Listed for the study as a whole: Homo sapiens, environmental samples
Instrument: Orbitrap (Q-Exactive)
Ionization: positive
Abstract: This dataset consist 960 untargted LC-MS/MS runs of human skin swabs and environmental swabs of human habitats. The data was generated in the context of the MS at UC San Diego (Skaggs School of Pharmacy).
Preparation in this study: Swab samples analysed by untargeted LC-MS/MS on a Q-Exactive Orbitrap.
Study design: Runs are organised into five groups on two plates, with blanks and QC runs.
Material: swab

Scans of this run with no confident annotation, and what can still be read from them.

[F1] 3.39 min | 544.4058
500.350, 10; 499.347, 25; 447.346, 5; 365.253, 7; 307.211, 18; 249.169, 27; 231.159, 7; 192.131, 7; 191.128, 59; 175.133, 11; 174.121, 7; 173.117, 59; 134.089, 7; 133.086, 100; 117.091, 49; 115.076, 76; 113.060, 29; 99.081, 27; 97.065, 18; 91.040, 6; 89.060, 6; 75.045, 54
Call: Likely formula C26H54O10 ([M+NH4]+, ion C26H58NO10+). Confidence 0.86.
Peak assignments: m/z 75.045 C3H7O2+ | m/z 89.060 C4H9O2+ | m/z 91.040 C3H7O3+ | m/z 97.065 C6H9O+ | m/z 99.081 C6H11O+ | m/z 113.060 C6H9O2+ | m/z 115.076 C6H11O2+ | m/z 117.091 C6H13O2+ | m/z 173.117 C9H17O3+ | m/z 175.133 C9H19O3+ | m/z 191.128 C9H19O4+ | m/z 231.159 C12H23O4+ | m/z 249.169 C12H25O5+ | m/z 499.347 C24H51O10+ (loss of C2H7N)

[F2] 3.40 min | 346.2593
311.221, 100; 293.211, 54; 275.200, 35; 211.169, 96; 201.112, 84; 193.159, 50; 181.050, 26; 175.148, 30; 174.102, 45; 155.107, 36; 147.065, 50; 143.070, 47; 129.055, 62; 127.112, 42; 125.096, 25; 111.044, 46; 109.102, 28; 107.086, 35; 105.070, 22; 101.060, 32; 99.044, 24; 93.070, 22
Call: Composition C18H36NO5+; not identified further. Likely class: Carboxylic acids and derivatives. This scan alone may not settle the call. Confidence 0.94.
Peak assignments: m/z 93.070 C7H9+ | m/z 99.044 C5H7O2+ | m/z 101.060 C5H9O2+ | m/z 105.070 C8H9+ | m/z 107.086 C8H11+ | m/z 109.102 C8H13+ | m/z 111.044 C6H7O2+ | m/z 125.096 C8H13O+ | m/z 127.112 C8H15O+ | m/z 129.055 C6H9O3+ | m/z 143.070 C7H11O3+ | m/z 147.065 C6H11O4+ | m/z 155.107 C9H15O2+ | m/z 175.148 C13H19+ | m/z 201.112 C10H17O4+ | m/z 211.169 C13H23O2+ | m/z 275.200 C18H27O2+ (loss of H9NO3) | m/z 293.211 C18H29O3+ (loss of 2 H2O + NH3) | m/z 311.221 C18H31O4+ (loss of H2O + NH3)

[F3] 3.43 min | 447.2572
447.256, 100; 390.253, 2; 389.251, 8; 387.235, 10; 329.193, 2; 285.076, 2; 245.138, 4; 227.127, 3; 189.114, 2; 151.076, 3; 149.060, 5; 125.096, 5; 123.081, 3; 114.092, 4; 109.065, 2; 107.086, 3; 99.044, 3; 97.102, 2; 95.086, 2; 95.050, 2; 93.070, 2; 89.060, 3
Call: Tentative composition C20H40NaO9+. This ion alone may not settle the call. Confidence 0.68.
Peak assignments: m/z 89.060 C4H9O2+ | m/z 93.070 C7H9+ | m/z 95.050 C6H7O+ | m/z 95.086 C7H11+ | m/z 97.102 C7H13+ | m/z 99.044 C5H7O2+ | m/z 107.086 C8H11+ | m/z 109.065 C7H9O+ | m/z 123.081 C8H11O+ | m/z 125.096 C8H13O+ | m/z 149.060 C9H9O2+ | m/z 151.076 C9H11O2+ | m/z 227.127 C12H19O4+ | m/z 245.138 C12H21O5+ | m/z 329.193 C15H30NaO6+ | m/z 387.235 C18H36NaO7+ (loss of C2H4O2) | m/z 389.251 C18H38NaO7+ (loss of C2H2O2) | m/z 447.256 precursor

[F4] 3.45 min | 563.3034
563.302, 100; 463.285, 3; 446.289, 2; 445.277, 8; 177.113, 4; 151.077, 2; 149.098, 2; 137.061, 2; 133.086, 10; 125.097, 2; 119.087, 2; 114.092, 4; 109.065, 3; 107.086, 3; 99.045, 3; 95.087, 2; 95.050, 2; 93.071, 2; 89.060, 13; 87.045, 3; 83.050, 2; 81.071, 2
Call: Likely formula C25H48O12 ([M+Na]+, ion C25H48NaO12+). This ion alone may not settle the call. Confidence 0.87.
Peak assignments: m/z 87.045 C4H7O2+ | m/z 89.060 C4H9O2+ | m/z 99.045 C5H7O2+ | m/z 107.086 C8H11+ | m/z 109.065 C7H9O+ | m/z 177.113 C8H17O4+ | m/z 445.277 C21H42NaO8+ | m/z 563.302 precursor

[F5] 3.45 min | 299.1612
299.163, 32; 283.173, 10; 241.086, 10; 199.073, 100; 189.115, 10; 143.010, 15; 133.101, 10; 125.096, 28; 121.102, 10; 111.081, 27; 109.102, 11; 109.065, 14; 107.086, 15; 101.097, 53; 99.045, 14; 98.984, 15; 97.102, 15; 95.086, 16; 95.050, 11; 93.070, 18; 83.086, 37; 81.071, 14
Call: Tentatively Bis(2-butoxyethyl) hydrogen phosphate, CCCCOCCOP(=O)(O)OCCOCCCC (C12H27O6P, [M+H]+). Likely class: Organic phosphoric acids and derivatives. Confidence 0.55.
Peak assignments: m/z 81.071 C6H9+ | m/z 83.086 C6H11+ | m/z 93.070 C7H9+ | m/z 95.050 C6H7O+ | m/z 95.086 C7H11+ | m/z 97.102 C7H13+ | m/z 98.984 H4O4P+ | m/z 99.045 C5H7O2+ | m/z 101.097 C6H13O+ | m/z 107.086 C8H11+ | m/z 109.065 C7H9O+ | m/z 109.102 C8H13+ | m/z 111.081 C7H11O+ | m/z 121.102 C9H13+ | m/z 125.096 C8H13O+ | m/z 143.010 C2H8O5P+ | m/z 199.073 C6H16O5P+ | m/z 299.163 precursor
Structure candidates for C12H27O6P [M+H]+, most likely first: Bis(2-butoxyethyl) hydrogen phosphate, CCCCOCCOP(=O)(O)OCCOCCCC (0.55) | something else (0.45)

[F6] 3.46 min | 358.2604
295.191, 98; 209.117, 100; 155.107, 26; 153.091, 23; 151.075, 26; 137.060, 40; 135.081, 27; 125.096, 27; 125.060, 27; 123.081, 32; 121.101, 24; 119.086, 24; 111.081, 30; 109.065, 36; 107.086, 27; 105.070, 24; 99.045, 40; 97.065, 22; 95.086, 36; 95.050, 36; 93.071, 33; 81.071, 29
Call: Tentative composition C19H36NO5+. This scan alone may not settle the call. Confidence 0.72.
Peak assignments: m/z 81.071 C6H9+ | m/z 93.071 C7H9+ | m/z 95.050 C6H7O+ | m/z 95.086 C7H11+ | m/z 97.065 C6H9O+ | m/z 99.045 C5H7O2+ | m/z 105.070 C8H9+ | m/z 107.086 C8H11+ | m/z 109.065 C7H9O+ | m/z 111.081 C7H11O+ | m/z 119.086 C9H11+ | m/z 121.101 C9H13+ | m/z 123.081 C8H11O+ | m/z 125.060 C7H9O2+ | m/z 125.096 C8H13O+ | m/z 135.081 C9H11O+ | m/z 137.060 C8H9O2+ | m/z 151.075 C9H11O2+ | m/z 153.091 C9H13O2+ | m/z 155.107 C9H15O2+ | m/z 295.191 C17H27O4+ (loss of C2H9NO)

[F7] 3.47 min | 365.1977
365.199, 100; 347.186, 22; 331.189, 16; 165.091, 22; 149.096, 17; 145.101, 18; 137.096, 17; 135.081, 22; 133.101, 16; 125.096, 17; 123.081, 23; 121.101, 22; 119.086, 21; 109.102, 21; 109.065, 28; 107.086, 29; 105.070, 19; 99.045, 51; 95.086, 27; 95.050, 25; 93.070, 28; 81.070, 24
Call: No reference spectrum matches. Candidate ion formulas, none certain: C21H25N4O2+ (96% of fragment height). Top candidate: [M+H]+ of C21H24N4O2. If C21H25N4O2+: main product ions: 347.186 C21H23N4O+, 165.091 C10H13O2+, 149.096 C10H13O+, 145.101 C11H13+, 137.096 C9H13O+, 135.081 C9H11O+, 125.096 C8H13O+, 123.081 C8H11O+, 121.101 C9H13+, 119.086 C9H11+, 109.102 C8H13+, 109.065 C7H9O+, 107.086 C8H11+, 105.070 C8H9+, 99.045 C5H7O2+, 95.086 C7H11+, 95.050 C6H7O+, 93.070 C7H9+, 81.070 C6H9+.

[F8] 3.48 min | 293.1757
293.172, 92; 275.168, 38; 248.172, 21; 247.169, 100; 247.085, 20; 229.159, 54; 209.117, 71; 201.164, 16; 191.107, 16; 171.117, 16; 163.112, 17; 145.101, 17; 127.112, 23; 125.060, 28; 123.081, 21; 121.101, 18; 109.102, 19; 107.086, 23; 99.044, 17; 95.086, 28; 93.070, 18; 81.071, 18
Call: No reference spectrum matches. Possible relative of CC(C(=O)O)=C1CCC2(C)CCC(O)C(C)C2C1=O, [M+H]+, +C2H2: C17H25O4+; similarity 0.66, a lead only. Candidate ion formulas, none certain: C17H25O4+ (85% of fragment height). Top candidate: [M+H]+ of C17H24O4. If C17H25O4+: fragments: 247.169 C16H23O2+, 229.159 C16H21O+, 209.117 C12H17O3+, 201.164 C15H21+, 191.107 C12H15O2+, 171.117 C13H15+, 163.112 C11H15O+, 145.101 C11H13+, 127.112 C8H15O+, 125.060 C7H9O2+, 123.081 C8H11O+, 121.101 C9H13+, 109.102 C8H13+, 107.086 C8H11+, 99.044 C5H7O2+, 95.086 C7H11+, 93.070 C7H9+, 81.071 C6H9+.

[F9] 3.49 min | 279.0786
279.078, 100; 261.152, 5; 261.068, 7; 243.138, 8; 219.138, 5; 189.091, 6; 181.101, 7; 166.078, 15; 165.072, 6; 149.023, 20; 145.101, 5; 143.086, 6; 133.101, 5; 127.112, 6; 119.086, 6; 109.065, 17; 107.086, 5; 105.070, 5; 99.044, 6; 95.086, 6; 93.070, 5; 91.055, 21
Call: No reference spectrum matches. Candidate ion formulas, none certain: C14H16O4P+ (82% of fragment height); C15H16ClO3+ (82% of fragment height). Top candidate: [M+H]+ of C14H15O4P. If C14H16O4P+: assigned ions: 261.068 C14H14O3P+, 181.101 C14H13+, 145.101 C11H13+, 143.086 C11H11+, 119.086 C9H11+, 109.065 C7H9O+, 107.086 C8H11+, 105.070 C8H9+, 95.086 C7H11+, 93.070 C7H9+, 91.055 C7H7+. Precursor loses H2O to 261.068, H3PO4 to 181.101.

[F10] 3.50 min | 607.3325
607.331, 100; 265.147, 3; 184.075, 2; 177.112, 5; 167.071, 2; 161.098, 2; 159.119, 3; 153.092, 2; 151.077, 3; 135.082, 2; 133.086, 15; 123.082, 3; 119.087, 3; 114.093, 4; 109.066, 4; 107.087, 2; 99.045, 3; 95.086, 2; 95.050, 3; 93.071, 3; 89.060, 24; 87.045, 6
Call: Likely formula C27H52O13 ([M+Na]+, ion C27H52NaO13+). This ion alone may not settle the call. Confidence 0.89.
Peak assignments: m/z 87.045 C4H7O2+ | m/z 89.060 C4H9O2+ | m/z 95.086 C7H11+ | m/z 107.087 C8H11+ | m/z 153.092 C9H13O2+ | m/z 167.071 C9H11O3+ | m/z 177.112 C8H17O4+ | m/z 607.331 precursor

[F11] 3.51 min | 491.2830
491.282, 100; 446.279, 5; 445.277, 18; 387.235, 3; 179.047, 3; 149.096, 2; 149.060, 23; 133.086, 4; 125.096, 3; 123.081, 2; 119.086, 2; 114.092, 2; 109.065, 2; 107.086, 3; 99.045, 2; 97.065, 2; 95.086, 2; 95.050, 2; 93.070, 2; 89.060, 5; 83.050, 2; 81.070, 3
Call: Tentative composition C22H44NaO10+. This ion alone may not settle the call. Confidence 0.59.
Peak assignments: m/z 81.070 C6H9+ | m/z 83.050 C5H7O+ | m/z 89.060 C4H9O2+ | m/z 93.070 C7H9+ | m/z 95.050 C6H7O+ | m/z 95.086 C7H11+ | m/z 97.065 C6H9O+ | m/z 99.045 C5H7O2+ | m/z 107.086 C8H11+ | m/z 109.065 C7H9O+ | m/z 119.086 C9H11+ | m/z 123.081 C8H11O+ | m/z 125.096 C8H13O+ | m/z 149.060 C9H9O2+ | m/z 149.096 C10H13O+ | m/z 387.235 C18H36NaO7+ | m/z 445.277 C21H42NaO8+ (loss of CH2O2) | m/z 491.282 precursor

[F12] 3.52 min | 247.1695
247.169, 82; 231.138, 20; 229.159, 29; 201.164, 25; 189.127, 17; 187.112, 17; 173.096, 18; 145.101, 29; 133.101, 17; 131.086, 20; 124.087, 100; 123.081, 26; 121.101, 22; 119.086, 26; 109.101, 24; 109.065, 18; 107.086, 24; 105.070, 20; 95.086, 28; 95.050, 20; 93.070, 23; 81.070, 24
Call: Composition C16H23O2+; not identified further. Confidence 1.00.
Peak assignments: m/z 81.070 C6H9+ | m/z 93.070 C7H9+ | m/z 95.050 C6H7O+ | m/z 95.086 C7H11+ | m/z 105.070 C8H9+ | m/z 107.086 C8H11+ | m/z 109.065 C7H9O+ | m/z 109.101 C8H13+ | m/z 119.086 C9H11+ | m/z 121.101 C9H13+ | m/z 123.081 C8H11O+ | m/z 131.086 C10H11+ | m/z 145.101 C11H13+ | m/z 173.096 C12H13O+ (loss of C4H10O) | m/z 187.112 C13H15O+ (loss of C3H8O) | m/z 189.127 C13H17O+ (loss of C3H6O) | m/z 201.164 C15H21+ (loss of CH2O2) | m/z 229.159 C16H21O+ (loss of H2O) | m/z 231.138 C15H19O2+ (loss of CH4) | m/z 247.169 precursor

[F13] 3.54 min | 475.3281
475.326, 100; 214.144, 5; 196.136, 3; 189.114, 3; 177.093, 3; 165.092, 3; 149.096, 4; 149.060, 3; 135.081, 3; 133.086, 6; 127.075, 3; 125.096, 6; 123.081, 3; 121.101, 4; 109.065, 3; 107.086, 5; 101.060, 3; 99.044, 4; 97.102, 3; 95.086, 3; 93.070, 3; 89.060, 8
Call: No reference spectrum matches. No formula scored well. By mass alone: 165.092 C10H13O2+, 149.096 C10H13O+, 135.081 C9H11O+, 127.075 C7H11O2+, 125.096 C8H13O+, 123.081 C8H11O+, 121.101 C9H13+, 109.065 C7H9O+, 107.086 C8H11+, 101.060 C5H9O2+, 99.044 C5H7O2+, 97.102 C7H13+, 95.086 C7H11+, 93.070 C7H9+, 89.060 C4H9O2+. Possible markers: 89.060 (polyethylene glycol unit).

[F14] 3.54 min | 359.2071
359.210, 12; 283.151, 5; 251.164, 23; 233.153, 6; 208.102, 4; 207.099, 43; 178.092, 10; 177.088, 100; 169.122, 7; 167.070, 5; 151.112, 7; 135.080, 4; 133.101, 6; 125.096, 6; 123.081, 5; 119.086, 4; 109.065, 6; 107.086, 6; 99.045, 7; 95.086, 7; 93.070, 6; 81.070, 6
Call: Tentative composition C18H31O7+. This ion alone may not settle the call. Some main peaks are unassigned, so the spectrum may be mixed.

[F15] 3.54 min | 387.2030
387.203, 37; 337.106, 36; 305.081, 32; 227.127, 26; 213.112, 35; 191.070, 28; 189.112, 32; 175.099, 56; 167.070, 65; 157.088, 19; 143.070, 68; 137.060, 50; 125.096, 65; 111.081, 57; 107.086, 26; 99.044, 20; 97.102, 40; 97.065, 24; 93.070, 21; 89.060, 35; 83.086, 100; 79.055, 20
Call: Tentative composition C19H31O8+. This scan alone may not settle the call. Confidence 0.52.
Peak assignments: m/z 79.055 C6H7+ | m/z 83.086 C6H11+ | m/z 89.060 C4H9O2+ | m/z 93.070 C7H9+ | m/z 97.065 C6H9O+ | m/z 97.102 C7H13+ | m/z 99.044 C5H7O2+ | m/z 107.086 C8H11+ | m/z 111.081 C7H11O+ | m/z 125.096 C8H13O+ | m/z 137.060 C8H9O2+ | m/z 143.070 C7H11O3+ | m/z 167.070 C9H11O3+ | m/z 189.112 C9H17O4+ | m/z 191.070 C11H11O3+ | m/z 213.112 C11H17O4+ | m/z 227.127 C12H19O4+ | m/z 387.203 precursor
